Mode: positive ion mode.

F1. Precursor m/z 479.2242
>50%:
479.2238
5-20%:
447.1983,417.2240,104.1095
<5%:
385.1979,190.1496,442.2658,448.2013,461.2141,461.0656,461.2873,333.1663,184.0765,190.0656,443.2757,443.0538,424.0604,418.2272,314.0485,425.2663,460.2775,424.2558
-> Losses from the precursor: H2O to 461.2141, CH4O to 447.1983, C6H10O4 to 333.1663. Best ion formula, uncertain: C23H36NaO9+. Observed at 4.5 min.

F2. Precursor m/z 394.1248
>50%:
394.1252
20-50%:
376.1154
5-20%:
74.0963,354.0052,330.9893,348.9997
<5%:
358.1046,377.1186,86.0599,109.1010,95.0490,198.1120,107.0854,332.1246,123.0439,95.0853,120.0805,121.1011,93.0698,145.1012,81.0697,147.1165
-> Losses from the precursor: H2O to 376.1154, 2 H2O to 358.1046. By mass alone: 109.1010 C8H13+, 86.0599 C4H8NO+, 74.0963 C4H12N+. Observed at 4.5 min.

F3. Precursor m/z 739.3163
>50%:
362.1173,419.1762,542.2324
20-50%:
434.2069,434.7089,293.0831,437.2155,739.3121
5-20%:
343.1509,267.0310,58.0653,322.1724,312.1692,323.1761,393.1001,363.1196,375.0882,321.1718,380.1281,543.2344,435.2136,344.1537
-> By mass alone: 58.0653 C3H8N+. Observed at 4.6 min.

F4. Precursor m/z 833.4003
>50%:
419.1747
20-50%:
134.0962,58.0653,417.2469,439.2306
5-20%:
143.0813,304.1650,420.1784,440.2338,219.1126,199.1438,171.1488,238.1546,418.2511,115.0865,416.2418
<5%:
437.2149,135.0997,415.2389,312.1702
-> By mass alone: 143.0813 C6H11N2O2+, 134.0962 C9H12N+, 58.0653 C3H8N+. Observed at 4.6 min.

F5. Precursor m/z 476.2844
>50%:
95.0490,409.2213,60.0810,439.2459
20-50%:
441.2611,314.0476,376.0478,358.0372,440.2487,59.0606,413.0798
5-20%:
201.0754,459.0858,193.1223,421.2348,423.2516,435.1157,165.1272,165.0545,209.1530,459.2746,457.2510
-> The ion is C23H42NO9+. Another ion of the same compound would help confirm this. Observed at 4.6 min.

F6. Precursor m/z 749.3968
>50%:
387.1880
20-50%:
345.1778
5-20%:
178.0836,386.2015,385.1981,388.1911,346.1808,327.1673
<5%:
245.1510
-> Tentative formulas, best first: C40H58N2NaO10+ (score 0.12, explains 95%). Observed at 4.8 min.

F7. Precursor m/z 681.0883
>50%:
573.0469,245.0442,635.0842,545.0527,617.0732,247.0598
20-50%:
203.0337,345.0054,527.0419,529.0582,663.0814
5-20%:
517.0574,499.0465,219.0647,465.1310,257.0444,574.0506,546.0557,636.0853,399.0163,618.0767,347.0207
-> Losses from the precursor: CH2O2 to 635.0842, CH2O2 + H2O to 617.0732. Tentative formulas, best first: C23H25N2O22+ (score 0.57, explains 89%). The first would be C23H24N2O22 as [M+H]+. If C23H25N2O22+: fragments: 573.0469 C20H17N2O18+, 245.0442 C13H9O5+. Observed at 5.2 min.

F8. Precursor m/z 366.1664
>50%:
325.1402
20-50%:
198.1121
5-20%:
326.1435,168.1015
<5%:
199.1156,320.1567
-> Best ion formula, uncertain: C20H25NNaO4+. Estimated probability 0.67. Observed at 5.6 min.

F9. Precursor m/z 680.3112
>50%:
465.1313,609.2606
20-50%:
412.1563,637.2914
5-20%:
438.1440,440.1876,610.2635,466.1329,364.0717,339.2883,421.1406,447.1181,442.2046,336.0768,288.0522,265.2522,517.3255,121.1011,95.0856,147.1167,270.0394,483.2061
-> By mass alone: 147.1167 C11H15+, 121.1011 C9H13+, 95.0856 C7H11+. Observed at 6.3 min.

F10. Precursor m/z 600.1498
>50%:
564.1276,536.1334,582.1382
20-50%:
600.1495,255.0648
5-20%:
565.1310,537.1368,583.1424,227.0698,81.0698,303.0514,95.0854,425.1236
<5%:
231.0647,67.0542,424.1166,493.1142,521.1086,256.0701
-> Losses from the precursor: H2O to 582.1382, 2 H2O to 564.1276, CH2O2 + H2O to 536.1334. Tentative formulas, best first: C32H26NO11+ (score 0.87, explains 87%). The first would be C32H25NO11 as [M+H]+. If C32H26NO11+: fragments: 582.1382 C32H24NO10+, 564.1276 C32H22NO9+, 536.1334 C31H22NO8+, 255.0648 C15H11O4+, 227.0698 C14H11O3+, 81.0698 C6H9+. Observed at 6.7 min.

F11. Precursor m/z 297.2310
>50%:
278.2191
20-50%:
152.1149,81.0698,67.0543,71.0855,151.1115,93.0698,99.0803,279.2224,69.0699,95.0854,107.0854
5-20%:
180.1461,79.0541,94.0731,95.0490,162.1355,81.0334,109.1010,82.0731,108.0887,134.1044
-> By mass alone: 81.0698 C6H9+, 71.0855 C5H11+, 67.0543 C5H7+. Observed at 6.8 min.

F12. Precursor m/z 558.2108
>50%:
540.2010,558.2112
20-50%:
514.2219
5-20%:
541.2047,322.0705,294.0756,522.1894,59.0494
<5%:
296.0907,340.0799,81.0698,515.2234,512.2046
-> Losses from the precursor: H2O to 540.2010, CO2 to 514.2219. Main product ions: 540.2010 C32H30NO7+, 522.1894 C32H28NO6+, 514.2219 C31H32NO6+, 322.0705 C18H12NO5+, 294.0756 C17H12NO4+, 59.0494 C3H7O+. Ion C32H32NO8+, likely [M+H]+ of C32H31NO8; structure open. Estimated probability 0.84. Observed at 7.0 min.

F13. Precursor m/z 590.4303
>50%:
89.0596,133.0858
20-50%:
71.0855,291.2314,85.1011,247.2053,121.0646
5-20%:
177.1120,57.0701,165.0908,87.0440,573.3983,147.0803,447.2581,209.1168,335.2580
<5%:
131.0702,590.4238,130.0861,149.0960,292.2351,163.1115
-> By mass alone: 133.0858 C6H13O3+, 89.0596 C4H9O2+, 71.0855 C5H11+. Observed at 7.0 min.

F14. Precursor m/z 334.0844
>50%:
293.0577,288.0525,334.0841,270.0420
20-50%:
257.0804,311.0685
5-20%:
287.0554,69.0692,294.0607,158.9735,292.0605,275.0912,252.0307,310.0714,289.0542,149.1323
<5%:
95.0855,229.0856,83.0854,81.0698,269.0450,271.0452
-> By mass alone: 69.0692 C5H9+. Observed at 7.9 min.

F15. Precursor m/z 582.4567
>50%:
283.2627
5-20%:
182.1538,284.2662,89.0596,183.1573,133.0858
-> Likely CCCCCCCCCCCCCCCC(=O)OCCOCCOCCOCCOCCOCCOCCO or a close isomer (C30H60O9, [M+NH4]+). Class: Fatty Acyls. Estimated probability 0.73. Observed at 8.4 min.
Candidates for C30H60O9 [M+NH4]+, with the chance of each: CCCCCCCCCCCCCCCC(=O)OCCOCCOCCOCCOCCOCCOCCO, p=0.73; something else, p=0.27

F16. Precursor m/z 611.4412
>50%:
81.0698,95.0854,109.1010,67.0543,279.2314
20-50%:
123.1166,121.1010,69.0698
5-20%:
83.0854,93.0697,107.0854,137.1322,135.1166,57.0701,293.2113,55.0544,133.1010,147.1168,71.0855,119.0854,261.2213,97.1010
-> By mass alone: 109.1010 C8H13+, 95.0854 C7H11+, 81.0698 C6H9+. Tentative formulas, best first: C37H59N2O5+ (score 0.66, explains 100%). Observed at 9.5 min.

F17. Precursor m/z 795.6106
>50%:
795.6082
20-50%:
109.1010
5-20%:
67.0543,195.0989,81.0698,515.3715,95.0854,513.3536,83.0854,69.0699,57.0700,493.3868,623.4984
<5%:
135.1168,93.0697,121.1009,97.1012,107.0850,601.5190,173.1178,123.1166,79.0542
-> Best ion formula, uncertain: C48H84NaO7+. Observed at 11.0 min.

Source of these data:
Organism or sample type: Alternaria
Acquired on: Q Exactive
Study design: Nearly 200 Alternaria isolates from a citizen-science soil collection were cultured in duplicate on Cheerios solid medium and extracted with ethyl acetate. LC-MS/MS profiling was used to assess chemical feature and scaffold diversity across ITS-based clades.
Time: 3 weeks
Material: fungal culture extract
Extract: ethyl acetate
Method: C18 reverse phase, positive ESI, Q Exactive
Data set: Chemical and Genetic Fungal Diversity
Accession: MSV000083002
